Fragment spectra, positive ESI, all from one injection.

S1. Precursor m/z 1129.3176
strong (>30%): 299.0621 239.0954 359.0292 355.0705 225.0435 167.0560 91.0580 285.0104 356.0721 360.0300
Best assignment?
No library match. Formula: undetermined. RT 5.9 min.

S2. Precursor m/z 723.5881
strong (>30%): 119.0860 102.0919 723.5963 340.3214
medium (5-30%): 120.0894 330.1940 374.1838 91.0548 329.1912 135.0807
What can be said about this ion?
Ion formula probably C42H79N2O7+. A better scan would help confirm this. Confidence 0.75. The spectrum may be mixed. RT 6.1 min.
Annotated peaks: m/z 723.5963 C42H79N2O7+ (precursor); m/z 340.3214 C21H42NO2+; m/z 329.1912 C24H25O+; m/z 135.0807 C9H11O+; m/z 119.0860 C9H11+; m/z 102.0919 C5H12NO+; m/z 91.0548 C7H7+

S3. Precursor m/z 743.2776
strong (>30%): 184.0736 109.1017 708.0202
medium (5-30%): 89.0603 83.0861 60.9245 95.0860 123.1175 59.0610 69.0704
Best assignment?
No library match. Formula: undetermined. Fragments with one fitting formula: 123.1175 C9H15+, 109.1017 C8H13+, 95.0860 C7H11+, 89.0603 C4H9O2+, 83.0861 C6H11+, 69.0704 C5H9+, 59.0610 C2H7N2+. Possible markers: 89.0603 (polyethylene glycol unit). RT 6.2 min.

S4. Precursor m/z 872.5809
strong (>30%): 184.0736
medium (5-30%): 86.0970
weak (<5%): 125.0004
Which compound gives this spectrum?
Likely the lipid PC 42:9;O (C50H82NO9P, [M+H]+). Confidence 0.88. RT 6.1 min.
Annotated peaks: m/z 184.0736 C5H15NO4P+; m/z 86.0970 C5H12N+

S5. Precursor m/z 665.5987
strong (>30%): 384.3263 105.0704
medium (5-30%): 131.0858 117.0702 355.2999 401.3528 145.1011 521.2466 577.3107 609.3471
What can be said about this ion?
Ion formula probably C44H77N2O2+. RT 6.1 min.

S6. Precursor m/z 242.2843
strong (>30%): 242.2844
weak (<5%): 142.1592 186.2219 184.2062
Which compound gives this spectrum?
Tentatively Tetrabutylammonium, CCCC[N+](CCCC)(CCCC)CCCC (C16H36N, [M]+). Class: Organonitrogen compounds. Confidence 0.54. RT 5.8 min.
Possible structures for C16H36N [M]+ (probability): Tetrabutylammonium, CCCC[N+](CCCC)(CCCC)CCCC, p=0.54; none of these, p=0.46
Annotated peaks: m/z 242.2844 C16H36N+ (precursor); m/z 186.2219 C12H28N+ (C4H8 lost); m/z 184.2062 C12H26N+ (C4H10 lost); m/z 142.1592 C9H20N+

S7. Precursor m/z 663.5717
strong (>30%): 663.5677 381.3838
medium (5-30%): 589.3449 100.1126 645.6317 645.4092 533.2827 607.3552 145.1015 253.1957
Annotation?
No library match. Formula: undetermined. Fragments with one fitting formula: 145.1015 C11H13+, 100.1126 C6H14N+. The spectrum may be mixed. RT 6.2 min.

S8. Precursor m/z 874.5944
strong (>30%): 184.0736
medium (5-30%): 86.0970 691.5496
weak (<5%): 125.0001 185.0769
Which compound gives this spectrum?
Likely the lipid PC 42:8;O (C50H84NO9P, [M+H]+). Confidence 0.83. RT 6.3 min.
Annotated peaks: m/z 691.5496 C49H71O2+; m/z 184.0736 C5H15NO4P+; m/z 86.0970 C5H12N+

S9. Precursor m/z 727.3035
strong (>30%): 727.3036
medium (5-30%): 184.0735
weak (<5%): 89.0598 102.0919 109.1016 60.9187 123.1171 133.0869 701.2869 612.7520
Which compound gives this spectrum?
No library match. Formula: undetermined. Fragments with one fitting formula: 133.0869 C6H13O3+, 123.1171 C9H15+, 109.1016 C8H13+, 102.0919 C5H12NO+, 89.0598 C4H9O2+. Possible markers: 133.0869 (polyethylene glycol unit), 89.0598 (polyethylene glycol unit). RT 6.1 min.

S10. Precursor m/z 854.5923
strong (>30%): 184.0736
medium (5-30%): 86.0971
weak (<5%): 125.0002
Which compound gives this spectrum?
Ion formula probably C47H85NO10P+. This ion alone may not settle the call. Confidence 0.53. RT 5.8 min.
Annotated peaks: m/z 184.0736 C5H15NO4P+; m/z 86.0971 C5H12N+

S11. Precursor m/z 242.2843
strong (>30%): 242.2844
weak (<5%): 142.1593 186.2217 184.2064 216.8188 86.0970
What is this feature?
Likely Tetrabutylammonium, CCCC[N+](CCCC)(CCCC)CCCC (C16H36N, [M]+). Confidence 0.80. RT 6.2 min.
Possible structures for C16H36N [M]+ (probability): Tetrabutylammonium, CCCC[N+](CCCC)(CCCC)CCCC, p=0.80; dibutyl-bis(2-methylpropyl)azanium, CCCC[N+](CCCC)(CC(C)C)CC(C)C, p=0.07; tributyl(2-methylpropyl)azanium, CCCC[N+](CCCC)(CCCC)CC(C)C, p=0.05; none of these, p=0.08
Annotated peaks: m/z 242.2844 C16H36N+ (precursor); m/z 186.2217 C12H28N+ (C4H8 lost); m/z 184.2064 C12H26N+ (C4H10 lost); m/z 142.1593 C9H20N+; m/z 86.0970 C5H12N+

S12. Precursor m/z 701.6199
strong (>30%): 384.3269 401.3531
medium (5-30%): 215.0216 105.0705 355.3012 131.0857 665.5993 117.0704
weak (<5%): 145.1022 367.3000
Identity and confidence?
Ion formula probably C44H81N2O4+. Confidence 0.67. RT 5.9 min.
Possible structures for C44H80N2O4 [M+H]+ (probability): CCCCCCC(O)CCCCCCCCCCC(=O)NCc1cccc(CNC(=O)CCCCCCCCCCC(O)CCCCCC)c1, p=0.42; none of these, p=0.58
Annotated peaks: m/z 665.5993 C44H77N2O2+ (2 H2O lost); m/z 401.3531 C26H45N2O+; m/z 384.3269 C26H42NO+; m/z 355.3012 C25H39O+; m/z 145.1022 C11H13+; m/z 131.0857 C10H11+; m/z 117.0704 C9H9+; m/z 105.0705 C8H9+

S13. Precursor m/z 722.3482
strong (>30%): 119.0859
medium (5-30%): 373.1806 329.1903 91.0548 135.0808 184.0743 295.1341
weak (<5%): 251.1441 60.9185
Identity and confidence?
Tentatively CC(C)(c1ccccc1)c1ccc(OC(=O)Oc2ccc(C(C)(C)c3ccc(OC(=O)Oc4ccc(C(C)(C)c5ccccc5)cc4)cc3)cc2)cc1 (C47H44O6, [M+NH4]+). Confidence 0.56. RT 6.1 min.
Possible structures for C47H44O6 [M+NH4]+ (probability): CC(C)(c1ccccc1)c1ccc(OC(=O)Oc2ccc(C(C)(C)c3ccc(OC(=O)Oc4ccc(C(C)(C)c5ccccc5)cc4)cc3)cc2)cc1, p=0.56; none of these, p=0.44
Annotated peaks: m/z 373.1806 C25H25O3+; m/z 329.1903 C24H25O+; m/z 295.1341 C19H19O3+; m/z 135.0808 C9H11O+; m/z 119.0859 C9H11+; m/z 91.0548 C7H7+

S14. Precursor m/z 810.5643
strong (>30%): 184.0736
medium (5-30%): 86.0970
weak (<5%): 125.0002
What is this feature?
Ion formula probably C45H81NO9P+. RT 5.8 min.
Annotated peaks: m/z 184.0736 C5H15NO4P+; m/z 86.0970 C5H12N+

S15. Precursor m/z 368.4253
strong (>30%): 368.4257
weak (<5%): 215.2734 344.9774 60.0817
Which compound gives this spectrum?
Ion formula probably C25H54N+. A better scan would help confirm this. RT 6.2 min.

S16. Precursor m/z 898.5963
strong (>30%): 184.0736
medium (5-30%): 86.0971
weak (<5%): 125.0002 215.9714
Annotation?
Likely the lipid PC 44:10;O (C52H84NO9P, [M+H]+). Confidence 0.84. RT 6.3 min.
Annotated peaks: m/z 184.0736 C5H15NO4P+; m/z 86.0971 C5H12N+

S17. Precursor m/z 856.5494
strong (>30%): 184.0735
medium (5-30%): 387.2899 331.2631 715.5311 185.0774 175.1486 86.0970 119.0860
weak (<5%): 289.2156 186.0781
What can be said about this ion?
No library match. Formula: undetermined. Losses from the precursor: C2H8NO4P to 715.5311. Fragments with one fitting formula: 119.0860 C9H11+, 86.0970 C5H12N+. RT 5.9 min.

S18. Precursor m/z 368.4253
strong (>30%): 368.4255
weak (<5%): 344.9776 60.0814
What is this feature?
Ion formula probably C25H54N+. RT 5.8 min.

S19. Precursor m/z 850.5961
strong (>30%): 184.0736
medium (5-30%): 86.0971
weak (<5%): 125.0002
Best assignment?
Likely formula C48H84NO9P ([M+H]+, ion C48H85NO9P+). Confidence 0.89. RT 6.2 min.
Annotated peaks: m/z 184.0736 C5H15NO4P+; m/z 86.0971 C5H12N+

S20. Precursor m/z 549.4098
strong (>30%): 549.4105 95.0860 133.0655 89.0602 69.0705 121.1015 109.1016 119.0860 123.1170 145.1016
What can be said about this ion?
Ion formula probably C40H53O+. A better scan would help confirm this. Confidence 0.75. RT 6.4 min.
Annotated peaks: m/z 549.4105 C40H53O+ (precursor); m/z 145.1016 C11H13+; m/z 133.0655 C9H9O+; m/z 123.1170 C9H15+; m/z 121.1015 C9H13+; m/z 119.0860 C9H11+; m/z 109.1016 C8H13+; m/z 95.0860 C7H11+; m/z 69.0705 C5H9+

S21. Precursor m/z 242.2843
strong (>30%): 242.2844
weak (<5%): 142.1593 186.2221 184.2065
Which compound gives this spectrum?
Tentatively Tetrabutylammonium, CCCC[N+](CCCC)(CCCC)CCCC (C16H36N, [M]+). Confidence 0.54. RT 6.0 min.
Possible structures for C16H36N [M]+ (probability): Tetrabutylammonium, CCCC[N+](CCCC)(CCCC)CCCC, p=0.54; none of these, p=0.46
Annotated peaks: m/z 242.2844 C16H36N+ (precursor); m/z 186.2221 C12H28N+ (C4H8 lost); m/z 184.2065 C12H26N+ (C4H10 lost); m/z 142.1593 C9H20N+

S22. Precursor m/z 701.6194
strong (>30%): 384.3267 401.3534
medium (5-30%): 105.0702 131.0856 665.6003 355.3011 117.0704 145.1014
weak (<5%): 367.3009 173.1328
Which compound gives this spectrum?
Ion formula probably C44H81N2O4+. Confidence 0.67. RT 6.3 min.
Possible structures for C44H80N2O4 [M+H]+ (probability): CCCCCCC(O)CCCCCCCCCCC(=O)NCc1cccc(CNC(=O)CCCCCCCCCCC(O)CCCCCC)c1, p=0.43; none of these, p=0.57
Annotated peaks: m/z 665.6003 C44H77N2O2+ (2 H2O lost); m/z 401.3534 C26H45N2O+; m/z 384.3267 C26H42NO+; m/z 367.3009 C26H39O+; m/z 355.3011 C25H39O+; m/z 145.1014 C11H13+; m/z 131.0856 C10H11+; m/z 117.0704 C9H9+; m/z 105.0702 C8H9+

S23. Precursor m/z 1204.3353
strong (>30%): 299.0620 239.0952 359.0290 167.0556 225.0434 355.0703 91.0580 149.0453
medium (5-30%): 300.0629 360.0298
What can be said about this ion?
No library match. Formula: undetermined. Fragments with one fitting formula: 149.0453 C5H9O5+. RT 5.8 min.

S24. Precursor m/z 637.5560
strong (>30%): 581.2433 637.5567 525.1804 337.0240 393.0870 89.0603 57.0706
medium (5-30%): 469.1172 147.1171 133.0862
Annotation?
Ion formula probably C43H73O3+. This ion alone may not settle the call. The spectrum may be mixed. RT 6.1 min.

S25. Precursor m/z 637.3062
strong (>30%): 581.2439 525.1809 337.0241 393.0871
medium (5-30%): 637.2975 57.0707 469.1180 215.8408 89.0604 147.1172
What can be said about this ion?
Likely formula C33H50O8P2 ([M+H]+, ion C33H51O8P2+). Confidence 0.76. RT 5.9 min.
Possible structures for C33H50O8P2 [M+H]+ (probability): CC(C)(C)c1ccc(OP2(=O)OCC3(CO2)COP(=O)(Oc2ccc(C(C)(C)C)cc2C(C)(C)C)OC3)c(C(C)(C)C)c1, p=0.38; none of these, p=0.62
Annotated peaks: m/z 581.2439 C29H43O8P2+ (C4H8 lost); m/z 525.1809 C25H35O8P2+; m/z 393.0871 C15H23O8P2+; m/z 337.0241 C11H15O8P2+; m/z 147.1172 C11H15+; m/z 57.0707 C4H9+

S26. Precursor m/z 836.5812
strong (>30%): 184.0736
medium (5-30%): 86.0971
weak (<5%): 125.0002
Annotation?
Ion formula probably C47H83NO9P+. RT 5.8 min.
Annotated peaks: m/z 184.0736 C5H15NO4P+; m/z 86.0971 C5H12N+

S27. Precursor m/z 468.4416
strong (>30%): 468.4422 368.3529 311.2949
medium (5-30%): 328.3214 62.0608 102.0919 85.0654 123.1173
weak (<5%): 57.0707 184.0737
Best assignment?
[M+H]+ of C29H57NO3; probably CCCCCCCCCCCCCCCCCC(=O)OCCN1C(C)(C)CC(O)CC1(C)C or a near isomer. Confidence 0.71. RT 5.9 min.
Possible structures for C29H57NO3 [M+H]+ (probability): CCCCCCCCCCCCCCCCCC(=O)OCCN1C(C)(C)CC(O)CC1(C)C, p=0.71; none of these, p=0.29
Annotated peaks: m/z 468.4422 C29H58NO3+ (precursor); m/z 368.3529 C23H46NO2+; m/z 328.3214 C20H42NO2+; m/z 311.2949 C20H39O2+; m/z 123.1173 C9H15+; m/z 102.0919 C5H12NO+; m/z 85.0654 C5H9O+; m/z 62.0608 C2H8NO+; m/z 57.0707 C4H9+

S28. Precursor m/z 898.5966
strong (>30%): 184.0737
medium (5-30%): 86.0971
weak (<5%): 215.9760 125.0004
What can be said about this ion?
Likely the lipid PC 44:10;O (C52H84NO9P, [M+H]+). Confidence 0.84. RT 6.1 min.
Annotated peaks: m/z 184.0737 C5H15NO4P+; m/z 86.0971 C5H12N+

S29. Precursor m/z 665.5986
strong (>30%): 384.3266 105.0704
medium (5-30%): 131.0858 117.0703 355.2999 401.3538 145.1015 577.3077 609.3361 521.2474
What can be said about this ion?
Ion formula probably C44H77N2O2+. Confidence 0.53. RT 5.9 min.
Possible structures for C44H76N2O2 [M+H]+ (probability): CCCCCCCCC=CCCCCCCCC(=O)NCc1cccc(CNC(=O)CCCCCCCC=CCCCCCCCC)c1, p=0.10; CCCCCCCCC=CCCCCCCCC(=O)NCc1ccc(CNC(=O)CCCCCCCC=CCCCCCCCC)cc1, p=0.05; none of these, p=0.85
Annotated peaks: m/z 401.3538 C26H45N2O+; m/z 384.3266 C26H42NO+; m/z 355.2999 C25H39O+; m/z 145.1015 C11H13+; m/z 131.0858 C10H11+; m/z 117.0703 C9H9+; m/z 105.0704 C8H9+

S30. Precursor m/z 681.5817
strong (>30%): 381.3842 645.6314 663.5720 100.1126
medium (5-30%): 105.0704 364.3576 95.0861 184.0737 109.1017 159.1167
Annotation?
Ion formula probably C45H77O4+. This ion alone may not settle the call. Much of the strong signal is not assigned to this ion. The spectrum may be mixed. RT 6.2 min.

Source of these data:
Organism or sample type: Danio rerio
Instrument: Thermo Q Exactive HF-X Orbitrap
Study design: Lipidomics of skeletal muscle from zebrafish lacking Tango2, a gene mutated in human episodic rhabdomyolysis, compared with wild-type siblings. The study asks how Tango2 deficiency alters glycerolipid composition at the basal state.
Sample metadata: method: reversed phase C18, positive/negative switching, lipidomics; time: 4 weeks; material: muscle; genotype: wild type; chromatography: Reversed phase; ACQUITY UPLC BEH C18 (100 x 2.1mm,1.7um)
Study: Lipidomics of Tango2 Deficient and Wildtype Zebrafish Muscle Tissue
